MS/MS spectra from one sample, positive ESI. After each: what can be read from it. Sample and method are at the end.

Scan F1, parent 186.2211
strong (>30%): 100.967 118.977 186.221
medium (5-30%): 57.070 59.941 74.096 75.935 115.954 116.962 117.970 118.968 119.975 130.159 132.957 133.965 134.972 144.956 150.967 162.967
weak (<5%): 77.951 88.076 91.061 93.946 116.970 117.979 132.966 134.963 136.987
Ion formula C12H28N+; adduct and structure open. Much of the strong signal is not assigned to this ion. Observed at 308 s.

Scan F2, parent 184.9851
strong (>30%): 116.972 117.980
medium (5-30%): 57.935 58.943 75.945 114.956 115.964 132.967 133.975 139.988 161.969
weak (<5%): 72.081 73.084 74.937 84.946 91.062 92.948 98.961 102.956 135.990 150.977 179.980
Reads as inorganic or metal-containing ion. Confidence 0.80. Observed at 311 s.

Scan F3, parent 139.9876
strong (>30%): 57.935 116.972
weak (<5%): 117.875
Reads as inorganic or metal-containing ion. A better scan would help confirm this. Confidence 0.78. Observed at 312 s.

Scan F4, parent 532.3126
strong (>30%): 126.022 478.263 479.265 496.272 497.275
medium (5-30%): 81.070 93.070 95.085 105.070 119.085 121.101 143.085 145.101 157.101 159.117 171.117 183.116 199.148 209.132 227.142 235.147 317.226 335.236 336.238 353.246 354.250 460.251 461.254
Ion C26H47N2O7S+, likely [M+NH4]+ of C26H43NO7S; structure open. What was isolated is the M+1 isotope of that ion. Confidence 0.91. Observed at 313 s.

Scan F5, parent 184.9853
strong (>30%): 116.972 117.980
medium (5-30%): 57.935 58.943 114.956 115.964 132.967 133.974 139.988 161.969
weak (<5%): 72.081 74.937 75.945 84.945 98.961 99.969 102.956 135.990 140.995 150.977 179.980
Reads as inorganic or metal-containing ion. Confidence 0.80. Observed at 314 s.

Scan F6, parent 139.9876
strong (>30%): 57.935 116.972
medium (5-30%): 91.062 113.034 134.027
Reads as inorganic or metal-containing ion. A better scan would help confirm this. Confidence 0.78. Observed at 315 s.

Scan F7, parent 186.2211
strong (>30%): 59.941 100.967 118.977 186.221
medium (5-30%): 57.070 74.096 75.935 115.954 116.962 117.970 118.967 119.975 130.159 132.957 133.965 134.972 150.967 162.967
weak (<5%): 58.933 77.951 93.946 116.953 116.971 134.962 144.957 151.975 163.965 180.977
Ion formula C12H28N+; adduct and structure open. Much of the strong signal is not assigned to this ion. Observed at 316 s.

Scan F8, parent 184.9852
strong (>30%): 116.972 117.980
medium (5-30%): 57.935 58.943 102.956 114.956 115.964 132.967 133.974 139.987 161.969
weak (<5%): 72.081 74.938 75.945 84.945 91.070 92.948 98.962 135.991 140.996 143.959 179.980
Reads as inorganic or metal-containing ion. Confidence 0.80. Observed at 317 s.

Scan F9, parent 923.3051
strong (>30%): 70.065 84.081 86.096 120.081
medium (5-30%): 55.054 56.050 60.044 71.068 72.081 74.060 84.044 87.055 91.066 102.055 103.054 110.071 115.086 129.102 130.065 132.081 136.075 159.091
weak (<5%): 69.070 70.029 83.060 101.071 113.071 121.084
Tentative composition C45H51N2O19+. Another ion of the same compound would help confirm this. Confidence 0.76. Observed at 318 s.
Assigned peaks: 159.091 = C10H11N2+; 136.075 = C8H10NO+; 132.081 = C9H10N+; 130.065 = C9H8N+; 129.102 = C6H13N2O+; 120.081 = C8H10N+; 115.086 = C5H11N2O+; 113.071 = C5H9N2O+; 103.054 = C8H7+; 102.055 = C4H8NO2+; 101.071 = C4H9N2O+; 87.055 = C3H7N2O+; 86.096 = C5H12N+; 84.081 = C5H10N+; 84.044 = C4H6NO+; 83.060 = C4H7N2+; 74.060 = C3H8NO+; 72.081 = C4H10N+; 70.065 = C4H8N+; 60.044 = C2H6NO+; 56.050 = C3H6N+; 55.054 = C4H7+

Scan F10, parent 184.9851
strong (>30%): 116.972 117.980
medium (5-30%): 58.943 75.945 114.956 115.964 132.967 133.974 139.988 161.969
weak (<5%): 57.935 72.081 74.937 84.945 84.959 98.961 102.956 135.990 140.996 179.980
Reads as inorganic or metal-containing ion. Confidence 0.80. Observed at 321 s.

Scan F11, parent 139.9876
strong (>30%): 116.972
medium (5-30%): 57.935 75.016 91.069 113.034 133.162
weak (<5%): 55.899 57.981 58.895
Reads as inorganic or metal-containing ion. Confidence 0.65. Observed at 321 s.

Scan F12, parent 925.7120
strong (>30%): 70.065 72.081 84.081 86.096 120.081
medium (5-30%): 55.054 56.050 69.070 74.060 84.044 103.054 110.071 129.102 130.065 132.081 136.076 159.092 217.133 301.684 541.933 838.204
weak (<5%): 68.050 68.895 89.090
Small ions: 159.092 C10H11N2+, 136.076 C8H10NO+, 130.065 C9H8N+, 129.102 C6H13N2O+, 120.081 C8H10N+, 110.071 C5H8N3+, 103.054 C8H7+, 86.096 C5H12N+, 84.081 C5H10N+, 84.044 C4H6NO+, 74.060 C3H8NO+, 72.081 C4H10N+, 70.065 C4H8N+, 69.070 C5H9+, 56.050 C3H6N+, 55.054 C4H7+. Observed at 323 s.

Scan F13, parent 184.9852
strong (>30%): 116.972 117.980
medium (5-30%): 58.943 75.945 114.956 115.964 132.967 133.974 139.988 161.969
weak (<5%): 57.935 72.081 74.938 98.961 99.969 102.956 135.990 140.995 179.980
Reads as inorganic or metal-containing ion. Confidence 0.80. Observed at 325 s.

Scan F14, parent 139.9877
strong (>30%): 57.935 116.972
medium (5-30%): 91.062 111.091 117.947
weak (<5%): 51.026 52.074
Reads as inorganic or metal-containing ion. A better scan would help confirm this. Confidence 0.78. Observed at 325 s.

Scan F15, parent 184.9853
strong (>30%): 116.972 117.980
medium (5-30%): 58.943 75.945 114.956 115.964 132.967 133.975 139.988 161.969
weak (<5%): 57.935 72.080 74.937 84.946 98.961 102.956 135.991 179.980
Reads as inorganic or metal-containing ion. Confidence 0.80. Observed at 328 s.

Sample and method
Source: Mus musculus
Acquired on: Q Exactive
Genotype: wild type
Extract: 70% methanol
Material: liver
Project: BAAT knockout mouse metabolome
Keywords: Mouse, bile acid, BAAT
